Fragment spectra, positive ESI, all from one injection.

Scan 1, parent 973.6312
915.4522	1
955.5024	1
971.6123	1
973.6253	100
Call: Ion formula probably C46H94NaO19+. This ion alone may not settle the call. Eluted at 7.7 min.

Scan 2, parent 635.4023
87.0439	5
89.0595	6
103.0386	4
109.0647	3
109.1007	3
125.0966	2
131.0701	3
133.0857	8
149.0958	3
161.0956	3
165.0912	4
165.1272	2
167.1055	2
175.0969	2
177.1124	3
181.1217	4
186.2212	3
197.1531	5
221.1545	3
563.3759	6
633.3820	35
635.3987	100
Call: Low-mass fragments fit 165.1272 C11H17O+, 165.0912 C10H13O2+, 149.0958 C10H13O+, 131.0701 C6H11O3+, 125.0966 C8H13O+, 109.1007 C8H13+, 109.0647 C7H9O+, 103.0386 C4H7O3+, 89.0595 C4H9O2+, 87.0439 C4H7O2+. Possible markers: 89.0595 (polyethylene glycol unit). No formula scored well. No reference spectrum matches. Eluted at 7.8 min.

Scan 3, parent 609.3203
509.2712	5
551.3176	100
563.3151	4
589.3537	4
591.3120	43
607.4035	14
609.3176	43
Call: Tentative formulas, best first: C27H49N2O13+, score 0.39; C25H50N2NaO13+, score 0.10. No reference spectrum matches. Eluted at 7.8 min.

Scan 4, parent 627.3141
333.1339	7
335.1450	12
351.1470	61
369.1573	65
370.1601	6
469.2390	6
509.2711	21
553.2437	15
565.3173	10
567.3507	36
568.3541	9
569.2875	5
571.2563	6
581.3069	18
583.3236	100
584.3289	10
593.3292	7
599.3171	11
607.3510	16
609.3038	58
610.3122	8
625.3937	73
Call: Neutral losses: H2O to 609.3038, CO to 599.3171, CO2 to 583.3236, CH2O2 to 581.3069. No formula scored well. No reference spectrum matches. Eluted at 7.9 min.

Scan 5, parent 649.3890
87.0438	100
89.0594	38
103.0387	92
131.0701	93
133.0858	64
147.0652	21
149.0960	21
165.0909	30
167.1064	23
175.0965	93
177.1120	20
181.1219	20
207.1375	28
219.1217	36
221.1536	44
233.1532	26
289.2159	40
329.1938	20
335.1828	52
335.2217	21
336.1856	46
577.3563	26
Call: Low-mass fragments fit 149.0960 C10H13O+, 131.0701 C6H11O3+, 103.0387 C4H7O3+, 89.0594 C4H9O2+, 87.0438 C4H7O2+. Possible markers: 89.0594 (polyethylene glycol unit). Tentative formulas, best first: C35H57N2O7S+, score 0.09. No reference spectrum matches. Eluted at 7.9 min.

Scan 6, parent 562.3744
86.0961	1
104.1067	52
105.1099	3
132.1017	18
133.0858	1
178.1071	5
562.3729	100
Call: Tentatively LDGCC 22:6, CCC=CCC=CCC=CCC=CCC=CCC=CCCC(=O)OCC(O)COC(OCC[N+](C)(C)C)C(=O)[O-] or a related isomer (C32H51NO7, [M+H]+). (p = 0.65). Eluted at 8.0 min.
Candidates for C32H51NO7 [M+H]+, with the chance of each: LDGCC 22:6, CCC=CCC=CCC=CCC=CCC=CCC=CCCC(=O)OCC(O)COC(OCC[N+](C)(C)C)C(=O)[O-], p=0.65; CCC=CCC=CCC=CCC=CCC=CCC=CCCC(=O)OC(CO)COC(OCC[N+](C)(C)C)C(=O)[O-] (in silico), p=0.03; not listed, p=0.32
Annotated peaks: 562.3729: precursor; 178.1071: C7H16NO4+; 132.1017: C6H14NO2+; 104.1067: C5H14NO+

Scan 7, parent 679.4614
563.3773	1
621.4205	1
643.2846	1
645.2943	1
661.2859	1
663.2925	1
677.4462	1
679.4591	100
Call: Ion formula C33H68NaO12+; adduct and structure open. This ion alone may not settle the call. Eluted at 8.0 min.

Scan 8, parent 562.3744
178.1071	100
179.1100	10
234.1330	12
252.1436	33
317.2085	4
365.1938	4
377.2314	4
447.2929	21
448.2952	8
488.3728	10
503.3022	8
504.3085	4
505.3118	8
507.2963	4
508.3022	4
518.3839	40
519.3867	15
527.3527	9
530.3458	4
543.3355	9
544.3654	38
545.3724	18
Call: Tentatively LDGCC 22:6, CCC=CCC=CCC=CCC=CCC=CCC=CCCC(=O)OCC(O)COC(OCC[N+](C)(C)C)C(=O)[O-] or a related isomer (C32H51NO7, [M+H]+). A better scan would help confirm this. (p = 0.62). Eluted at 8.0 min.
Candidates for C32H51NO7 [M+H]+, with the chance of each: LDGCC 22:6, CCC=CCC=CCC=CCC=CCC=CCC=CCCC(=O)OCC(O)COC(OCC[N+](C)(C)C)C(=O)[O-], p=0.62; not listed, p=0.38
Annotated peaks: 545.3724: C32H51NO6+•; 530.3458: C31H48NO6+ loss of CH4O; 518.3839: C31H52NO5+ loss of CO2; 488.3728: C30H50NO4+ loss of C2H2O3; 377.2314: C22H33O5+; 252.1436: C10H22NO6+; 234.1330: C10H20NO5+; 178.1071: C7H16NO4+

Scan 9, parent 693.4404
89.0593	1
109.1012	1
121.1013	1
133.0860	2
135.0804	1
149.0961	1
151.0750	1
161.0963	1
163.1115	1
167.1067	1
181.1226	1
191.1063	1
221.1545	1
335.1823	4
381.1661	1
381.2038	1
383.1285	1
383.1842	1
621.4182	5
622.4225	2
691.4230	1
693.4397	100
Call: Ion formula probably C33H66NaO13+. This ion alone may not settle the call. (p = 0.73). Eluted at 8.0 min.
Annotated peaks: 693.4397: precursor; 191.1063: C12H15O2+; 181.1226: C11H17O2+; 167.1067: C10H15O2+; 163.1115: C11H15O+; 161.0963: C11H13O+; 151.0750: C9H11O2+; 149.0961: C10H13O+; 135.0804: C9H11O+; 121.1013: C9H13+; 109.1012: C8H13+; 89.0593: C4H9O2+

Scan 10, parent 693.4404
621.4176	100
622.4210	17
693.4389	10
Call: Likely formula C33H66O13 ([M+Na]+, ion C33H66NaO13+). This ion alone may not settle the call. (p = 0.80). Eluted at 8.0 min.

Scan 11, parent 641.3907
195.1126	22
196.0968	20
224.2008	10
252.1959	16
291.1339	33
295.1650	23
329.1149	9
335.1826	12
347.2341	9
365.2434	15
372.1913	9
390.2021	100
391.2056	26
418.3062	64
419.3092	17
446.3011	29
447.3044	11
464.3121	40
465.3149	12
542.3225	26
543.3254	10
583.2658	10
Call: Tentatively CCCCCCC=CCC(=O)NC(C(=O)NC1C=CC(=O)NC(C(C)C)C(=O)N(C)C(Cc2ccc(O)cc2)C(=O)OC1)C(C)C or a related isomer (C35H52N4O7, [M+H]+). Class: Peptidomimetics. (p = 0.52). Eluted at 8.0 min.
Candidates for C35H52N4O7 [M+H]+, with the chance of each: CCCCCCC=CCC(=O)NC(C(=O)NC1C=CC(=O)NC(C(C)C)C(=O)N(C)C(Cc2ccc(O)cc2)C(=O)OC1)C(C)C, p=0.40; not listed, p=0.60
Annotated peaks: 542.3225: C30H44N3O6+ loss of C5H9NO; 464.3121: C25H42N3O5+; 446.3011: C25H40N3O4+; 418.3062: C24H40N3O3+; 390.2021: C20H28N3O5+; 372.1913: C20H26N3O4+; 365.2434: C20H33N2O4+; 347.2341: C20H31N2O3+; 335.1826: C17H25N3O4+•; 295.1650: C15H23N2O4+; 291.1339: C15H19N2O4+; 252.1959: C15H26NO2+; 224.2008: C14H26NO+; 196.0968: C10H14NO3+; 195.1126: C10H15N2O2+

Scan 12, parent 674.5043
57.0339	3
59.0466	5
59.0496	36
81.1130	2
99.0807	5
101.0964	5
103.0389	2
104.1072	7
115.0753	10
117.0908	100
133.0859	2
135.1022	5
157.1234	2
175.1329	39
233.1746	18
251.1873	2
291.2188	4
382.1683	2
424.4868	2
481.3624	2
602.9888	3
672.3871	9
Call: [M+NH4]+ of C33H68O12, probably PPG (11), CC(O)COC(C)COC(C)COC(C)COC(C)COC(C)COC(C)COC(C)COC(C)COC(C)COC(C)CO. Class: Organooxygen compounds. (p = 0.86). Eluted at 8.0 min.
Candidates for C33H68O12 [M+NH4]+, with the chance of each: PPG (11), CC(O)COC(C)COC(C)COC(C)COC(C)COC(C)COC(C)COC(C)COC(C)COC(C)COC(C)CO, p=0.86; not listed, p=0.14
Annotated peaks: 233.1746: C12H25O4+; 175.1329: C9H19O3+; 135.1022: C6H15O3+; 117.0908: C6H13O2+; 115.0753: C6H11O2+; 101.0964: C6H13O+; 99.0807: C6H11O+; 59.0496: C3H7O+

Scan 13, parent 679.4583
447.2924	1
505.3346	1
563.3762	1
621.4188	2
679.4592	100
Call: Ion formula C33H68NaO12+; adduct and structure open. Class: Organooxygen compounds. This ion alone may not settle the call. (p = 0.95). Eluted at 8.1 min.
Annotated peaks: 679.4592: precursor; 563.3762: C27H56NaO10+; 505.3346: C24H50NaO9+; 447.2924: C21H44NaO8+

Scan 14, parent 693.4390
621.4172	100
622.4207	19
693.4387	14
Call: Likely formula C33H66O13 ([M+Na]+, ion C33H66NaO13+). This ion alone may not settle the call. (p = 0.84). Eluted at 8.2 min.

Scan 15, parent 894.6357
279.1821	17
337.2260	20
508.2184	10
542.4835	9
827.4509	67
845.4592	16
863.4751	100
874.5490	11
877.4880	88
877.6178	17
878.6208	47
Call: Ion formula C43H92NO17+; adduct and structure open. A better scan would help confirm this. Much of the strong signal is not assigned to this ion. Eluted at 8.2 min.

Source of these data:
Organism: Ostreopsis
Acquired on: LTQ Orbitrap Elite
Run details: method: HCD 25 fragmentation; extract: PPL solid phase extraction at pH 8; material: culture supernatant
Study: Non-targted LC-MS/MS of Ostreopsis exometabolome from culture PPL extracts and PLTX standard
Keywords: Ostreopsis, DOM, exometabolome
